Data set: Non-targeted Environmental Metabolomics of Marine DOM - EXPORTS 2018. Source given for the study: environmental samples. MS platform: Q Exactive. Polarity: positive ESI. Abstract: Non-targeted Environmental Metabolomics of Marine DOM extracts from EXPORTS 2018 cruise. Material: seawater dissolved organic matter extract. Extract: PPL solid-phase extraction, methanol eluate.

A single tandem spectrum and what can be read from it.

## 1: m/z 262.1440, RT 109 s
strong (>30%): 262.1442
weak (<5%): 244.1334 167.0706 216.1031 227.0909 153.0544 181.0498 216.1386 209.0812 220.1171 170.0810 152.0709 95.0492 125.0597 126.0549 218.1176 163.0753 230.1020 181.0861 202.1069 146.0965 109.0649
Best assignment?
Best ion formula, uncertain: C15H20NO3+.
Fragment ions: 262.1442 precursor; 244.1334 C15H18NO2+; 218.1176 C13H16NO2+; 216.1386 C14H18NO+; 181.0861 C10H13O3+; 170.0810 C8H12NO3+; 167.0706 C9H11O3+; 163.0753 C10H11O2+; 153.0544 C8H9O3+; 152.0709 C8H10NO2+; 146.0965 C10H12N+; 126.0549 C6H8NO2+; 125.0597 C7H9O2+; 109.0649 C7H9O+; 95.0492 C6H7O+
